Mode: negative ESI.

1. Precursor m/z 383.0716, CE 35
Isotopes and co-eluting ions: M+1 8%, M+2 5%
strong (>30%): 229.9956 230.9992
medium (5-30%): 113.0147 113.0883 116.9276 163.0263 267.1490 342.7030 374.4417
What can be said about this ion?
[M-H]- of C16H15F2N3O4S, probably Pantoprazole, COc1ccnc(CS(=O)c2nc3cc(OC(F)F)ccc3[nH]2)c1OC. What was isolated is the M+1 isotope of that ion. Estimated probability 0.89. Eluted at 8.6 min.

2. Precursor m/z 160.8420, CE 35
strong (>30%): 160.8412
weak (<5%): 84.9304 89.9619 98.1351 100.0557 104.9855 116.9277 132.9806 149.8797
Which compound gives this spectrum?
Reads as inorganic or metal-containing ion. This scan alone may not settle the call. Estimated probability 0.78. Eluted at 9.2 min.

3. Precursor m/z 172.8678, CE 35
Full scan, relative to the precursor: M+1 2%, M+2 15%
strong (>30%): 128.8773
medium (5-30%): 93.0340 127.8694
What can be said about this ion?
Reads as inorganic or metal-containing ion. Estimated probability 0.80. Eluted at 9.3 min.

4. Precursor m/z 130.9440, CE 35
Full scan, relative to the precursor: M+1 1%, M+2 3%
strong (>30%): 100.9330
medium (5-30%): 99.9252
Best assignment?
Reads as inorganic or metal-containing ion. Estimated probability 0.80. Eluted at 9.1 min.

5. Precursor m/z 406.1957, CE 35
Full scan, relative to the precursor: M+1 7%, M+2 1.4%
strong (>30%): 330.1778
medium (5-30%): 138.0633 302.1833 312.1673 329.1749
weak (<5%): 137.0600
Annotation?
Composition C22H29O7-; not identified further. What was isolated is the M+1 isotope of that ion. Eluted at 8.9 min.

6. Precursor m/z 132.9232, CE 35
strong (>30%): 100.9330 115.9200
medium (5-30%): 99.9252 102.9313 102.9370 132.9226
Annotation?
Reads as inorganic or metal-containing ion. Estimated probability 0.80. Eluted at 9.1 min.

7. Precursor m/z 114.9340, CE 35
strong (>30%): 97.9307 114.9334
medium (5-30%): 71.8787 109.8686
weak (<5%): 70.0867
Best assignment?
Reads as inorganic or metal-containing ion. Estimated probability 0.65. Eluted at 8.8 min.

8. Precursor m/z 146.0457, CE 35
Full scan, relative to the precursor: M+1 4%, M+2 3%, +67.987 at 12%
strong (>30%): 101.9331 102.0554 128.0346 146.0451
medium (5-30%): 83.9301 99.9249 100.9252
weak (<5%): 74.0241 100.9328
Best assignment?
Likely glutamic acid, NC(CCC(=O)O)C(=O)O or a close isomer (C5H9NO4, [M-H]-). Estimated probability 0.81. Eluted at 9.3 min.
Chance of each structure for C5H9NO4 [M-H]-: glutamic acid, NC(CCC(=O)O)C(=O)O: 0.46; none of these: 0.54
Peak assignments: 74.0241 C2H4NO2- (C3H4O2 lost); 102.0554 C4H8NO2- (CO2 lost); 128.0346 C5H6NO3- (H2O lost); 146.0451 precursor

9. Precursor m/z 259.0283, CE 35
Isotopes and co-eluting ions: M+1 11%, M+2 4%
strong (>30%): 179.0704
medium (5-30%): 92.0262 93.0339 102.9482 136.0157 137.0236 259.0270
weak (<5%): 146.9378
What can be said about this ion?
[M-H]- of C10H12O6S, probably propyl 4-hydroxybenzoate sulfate, CCCOC(=O)c1ccc(OS(=O)(=O)O)cc1. Estimated probability 0.76. Eluted at 9.0 min.
Chance of each structure for C10H12O6S [M-H]-: propyl 4-hydroxybenzoate sulfate, CCCOC(=O)c1ccc(OS(=O)(=O)O)cc1: 0.76; none of these: 0.24
Peak assignments: 92.0262 C6H4O-•; 93.0339 C6H5O-; 137.0236 C7H5O3-; 179.0704 C10H11O3- (*Oc1ccc(C(=O)OCCC)cc1); 259.0270 precursor

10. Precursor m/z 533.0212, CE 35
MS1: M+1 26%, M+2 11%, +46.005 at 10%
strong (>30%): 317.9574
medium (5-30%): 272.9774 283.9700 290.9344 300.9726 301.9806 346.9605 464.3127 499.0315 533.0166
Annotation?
Reads as inorganic or metal-containing ion. Estimated probability 0.65. Eluted at 9.1 min.

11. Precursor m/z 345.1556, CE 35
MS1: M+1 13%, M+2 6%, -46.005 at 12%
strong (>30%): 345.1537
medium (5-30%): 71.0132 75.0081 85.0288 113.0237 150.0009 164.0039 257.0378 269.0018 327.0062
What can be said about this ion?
Composition C16H25O8-; not identified further. Eluted at 9.0 min.

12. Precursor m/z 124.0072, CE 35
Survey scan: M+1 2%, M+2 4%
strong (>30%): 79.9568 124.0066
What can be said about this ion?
Best ion formula, uncertain: C2H6NO3S-. Estimated probability 0.54. Eluted at 9.3 min.
Chance of each structure for C2H7NO3S [M-H]-: Taurine, NCCS(=O)(=O)O: 0.41; none of these: 0.59

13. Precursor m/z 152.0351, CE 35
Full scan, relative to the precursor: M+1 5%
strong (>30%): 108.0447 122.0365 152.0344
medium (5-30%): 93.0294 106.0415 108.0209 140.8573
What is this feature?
Ion C7H6NO3-, likely [M-H]- of C7H7NO3; structure open. Eluted at 8.8 min.

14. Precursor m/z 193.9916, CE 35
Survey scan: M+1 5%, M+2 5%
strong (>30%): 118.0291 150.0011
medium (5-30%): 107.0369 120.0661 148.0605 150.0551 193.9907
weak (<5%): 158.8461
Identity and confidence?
Best ion formula, uncertain: C8H4NO3S-. Estimated probability 0.57. Eluted at 9.2 min.
Peak assignments: 118.0291 C7H4NO- (CO2S lost); 150.0011 C7H4NOS- (CO2 lost); 193.9907 precursor

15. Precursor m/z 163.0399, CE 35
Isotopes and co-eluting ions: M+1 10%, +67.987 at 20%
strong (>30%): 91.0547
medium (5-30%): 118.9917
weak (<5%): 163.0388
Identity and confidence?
[M-H]- of C9H8O3, probably Phenylpyruvic acid, O=C(O)C(=O)Cc1ccccc1. Class: Benzene and substituted derivatives. Estimated probability 0.88. Eluted at 9.1 min.
Chance of each structure for C9H8O3 [M-H]-: Phenylpyruvic acid, O=C(O)C(=O)Cc1ccccc1: 0.88; none of these: 0.12
Peak assignments: 91.0547 C7H7- (*Cc1ccccc1); 163.0388 precursor

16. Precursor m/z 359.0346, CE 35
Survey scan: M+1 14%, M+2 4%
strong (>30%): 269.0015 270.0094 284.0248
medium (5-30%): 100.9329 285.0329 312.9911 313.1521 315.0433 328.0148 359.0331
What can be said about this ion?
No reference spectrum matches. Tentative formulas, best first: C16H11N2O6S- (score 0.82, explains 71%). The first would be C16H12N2O6S as [M-H]-. If C16H11N2O6S-: main product ions: 315.0433 C15H11N2O4S-, 285.0329 C14H9N2O3S-. Neutral losses: CO2 to 315.0433, C2H2O3 to 285.0329. Eluted at 9.0 min.

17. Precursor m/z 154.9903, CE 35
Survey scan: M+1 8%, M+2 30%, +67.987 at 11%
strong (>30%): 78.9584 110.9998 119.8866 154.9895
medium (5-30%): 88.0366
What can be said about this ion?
Best ion formula, uncertain: C6H4O3P-. Estimated probability 0.54. Eluted at 9.1 min.
Peak assignments: 78.9584 O3P- (C6H4 lost); 154.9895 precursor

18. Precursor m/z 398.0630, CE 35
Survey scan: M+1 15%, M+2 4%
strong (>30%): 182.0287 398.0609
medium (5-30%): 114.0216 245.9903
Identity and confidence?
[M-H]- of C16H15F2N3O5S, probably COc1ccnc(CS(=O)(=O)c2nc3ccc(OC(F)F)cc3[nH]2)c1OC. Estimated probability 0.80. Eluted at 8.6 min.
Chance of each structure for C16H15F2N3O5S [M-H]-: COc1ccnc(CS(=O)(=O)c2nc3ccc(OC(F)F)cc3[nH]2)c1OC: 0.80; none of these: 0.20
Peak assignments: 182.0287 C5H9FNO3S-; 398.0609 precursor

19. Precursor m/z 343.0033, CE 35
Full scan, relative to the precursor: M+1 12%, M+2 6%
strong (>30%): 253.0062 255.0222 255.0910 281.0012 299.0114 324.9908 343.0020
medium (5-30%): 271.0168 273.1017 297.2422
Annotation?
Best ion formula, uncertain: C15H7N2O6S-. Estimated probability 0.56. Eluted at 9.0 min.
Peak assignments: 255.0222 C13H7N2O2S- (C2O4 lost); 271.0168 C13H7N2O3S- (C2O3 lost); 343.0020 precursor

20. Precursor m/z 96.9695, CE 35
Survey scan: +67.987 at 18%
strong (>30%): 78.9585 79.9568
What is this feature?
Reads as inorganic or metal-containing ion. Estimated probability 0.65. Eluted at 8.9 min.

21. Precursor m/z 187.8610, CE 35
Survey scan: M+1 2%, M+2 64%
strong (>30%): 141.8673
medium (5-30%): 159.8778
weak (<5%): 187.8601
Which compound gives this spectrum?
Reads as inorganic or metal-containing ion. Estimated probability 0.80. Eluted at 9.3 min.

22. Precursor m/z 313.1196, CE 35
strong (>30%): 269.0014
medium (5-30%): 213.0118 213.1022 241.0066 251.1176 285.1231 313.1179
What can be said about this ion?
Ion C17H17N2O4-, likely [M-H]- of C17H18N2O4; structure open. Some main peaks are unassigned, so the spectrum may be mixed. The spectrum may be mixed. Eluted at 8.8 min.

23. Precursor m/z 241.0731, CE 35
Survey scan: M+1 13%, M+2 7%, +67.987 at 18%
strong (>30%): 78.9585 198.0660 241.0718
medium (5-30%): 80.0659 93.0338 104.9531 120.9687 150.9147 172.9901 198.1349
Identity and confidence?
Composition C12H9N4O2-; not identified further. This scan alone may not settle the call. Eluted at 8.6 min.

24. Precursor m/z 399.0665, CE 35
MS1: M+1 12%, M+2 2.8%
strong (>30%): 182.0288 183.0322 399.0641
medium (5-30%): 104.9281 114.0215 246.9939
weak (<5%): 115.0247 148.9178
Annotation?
[M-H]- of C16H15F2N3O5S, probably COc1ccnc(CS(=O)(=O)c2nc3ccc(OC(F)F)cc3[nH]2)c1OC. What was isolated is the M+1 isotope of that ion. Estimated probability 0.76. Eluted at 8.6 min.

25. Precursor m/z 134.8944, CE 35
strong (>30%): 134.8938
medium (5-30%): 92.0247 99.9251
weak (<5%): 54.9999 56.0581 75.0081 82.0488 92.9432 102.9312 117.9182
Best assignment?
Reads as inorganic or metal-containing ion. Estimated probability 0.80. Eluted at 9.2 min.

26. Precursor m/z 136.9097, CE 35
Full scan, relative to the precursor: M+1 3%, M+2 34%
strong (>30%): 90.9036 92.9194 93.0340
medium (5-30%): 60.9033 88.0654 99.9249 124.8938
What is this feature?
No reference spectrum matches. No confident formula. Neutral losses: CO2 to 92.9194, CH2O2 to 90.9036. Eluted at 9.3 min.

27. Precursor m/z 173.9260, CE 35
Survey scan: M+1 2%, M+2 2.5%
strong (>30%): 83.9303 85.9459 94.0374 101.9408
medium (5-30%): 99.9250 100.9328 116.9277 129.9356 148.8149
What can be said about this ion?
Reads as inorganic or metal-containing ion. Estimated probability 0.80. Eluted at 9.1 min.

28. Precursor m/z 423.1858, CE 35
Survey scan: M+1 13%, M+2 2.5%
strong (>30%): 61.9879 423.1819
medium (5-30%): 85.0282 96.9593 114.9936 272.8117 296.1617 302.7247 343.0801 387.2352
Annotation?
Best ion formula, uncertain: C21H28NO8-. What was isolated is the M+1 isotope of that ion. Eluted at 8.9 min.

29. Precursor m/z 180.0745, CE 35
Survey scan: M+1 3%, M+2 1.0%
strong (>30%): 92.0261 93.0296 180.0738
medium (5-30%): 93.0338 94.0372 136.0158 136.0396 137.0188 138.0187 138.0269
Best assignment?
Best ion formula, uncertain: C10H11O3-. What was isolated is the M+1 isotope of that ion. Eluted at 9.2 min.

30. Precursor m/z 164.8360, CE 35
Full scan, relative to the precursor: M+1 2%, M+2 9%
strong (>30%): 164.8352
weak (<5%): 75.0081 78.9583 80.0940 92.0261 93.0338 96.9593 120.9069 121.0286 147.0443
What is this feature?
Reads as inorganic or metal-containing ion. This scan alone may not settle the call. Estimated probability 0.78. Eluted at 9.3 min.

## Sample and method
Source: Homo sapiens
Mass spectrometer: Thermo Fusion Tribrid Orbitrap
Study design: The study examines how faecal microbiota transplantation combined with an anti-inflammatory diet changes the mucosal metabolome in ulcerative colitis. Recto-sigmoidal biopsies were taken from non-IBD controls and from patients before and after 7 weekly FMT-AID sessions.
Treatment: none (non-IBD control)
Clinical group: non-IBD control
Material: colon biopsy
Sample: sample source: Biopsy; factor: Control
Data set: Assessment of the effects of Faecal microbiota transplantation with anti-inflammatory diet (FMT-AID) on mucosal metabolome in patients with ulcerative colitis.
